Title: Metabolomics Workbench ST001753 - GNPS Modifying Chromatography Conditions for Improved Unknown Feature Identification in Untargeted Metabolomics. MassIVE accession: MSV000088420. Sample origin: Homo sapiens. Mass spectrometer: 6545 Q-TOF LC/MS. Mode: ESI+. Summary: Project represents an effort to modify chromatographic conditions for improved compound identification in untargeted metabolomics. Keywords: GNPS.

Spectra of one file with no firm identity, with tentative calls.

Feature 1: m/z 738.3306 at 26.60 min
strong (>30%): 738.330 [precursor]
medium (5-30%): 329.182 444.207 478.192 511.203 [C22H31N4O10+] 563.281 591.277 720.320 [C32H46N7O12+ (H2O lost)]
weak (<5%): 86.097 [C5H12N+] 120.081 [C8H10N+] 216.096 228.133 [C10H18N3O3+] 295.127 [C14H19N2O5+] 331.123 364.150 410.151 [C13H24N5O10+] 426.201 [C23H28N3O5+] 427.181 445.207 461.164 493.190 545.268 546.251 573.267 574.252 592.278 703.309 721.304 [C32H45N6O13+ (NH3 lost)]
What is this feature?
C32H48N7O13+; most likely C32H47N7O13 as [M+H]+. No structure assigned.
Candidates for C32H47N7O13 [M+H]+, with the chance of each: 8% CCC(C)C(N)C(=O)NC(CC(N)=O)C(=O)NC(C(=O)NC(CC(=O)O)C(=O)NC(Cc1ccccc1)C(=O)NC(CCC(=O)O)C(=O)O)C(C)O (in silico); 4% CC(C)CC(N)C(=O)NC(CC(N)=O)C(=O)NC(C(=O)NC(CC(=O)O)C(=O)NC(Cc1ccccc1)C(=O)NC(CCC(=O)O)C(=O)O)C(C)O (in silico); 88% something else

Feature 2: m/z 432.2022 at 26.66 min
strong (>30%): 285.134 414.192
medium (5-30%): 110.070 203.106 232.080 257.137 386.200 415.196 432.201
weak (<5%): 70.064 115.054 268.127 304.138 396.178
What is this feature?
Candidate ion formulas, none certain: C16H30N7O5S+, score 0.08. Small ions: 110.070 C5H8N3+.

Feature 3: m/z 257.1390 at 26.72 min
strong (>30%): 83.061 [C4H7N2+] 110.071 [C5H8N3+]
medium (5-30%): 81.043 84.089 95.060 [C5H7N2+] 98.069 109.098 120.080 [C8H10N+] 129.105 130.064 [C9H8N+] 138.065 [C6H8N3O+] 212.117 [C13H14N3+ (CH3NO lost)] 257.137 [precursor]
weak (<5%): 57.071 69.069 [C5H9+] 79.055 81.070 [C6H9+] 101.059 118.066 152.077 155.860 168.072 179.071 183.102 195.086 240.112 [C14H14N3O+ (NH3 lost)]
Identity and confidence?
Tentative composition C14H17N4O+.
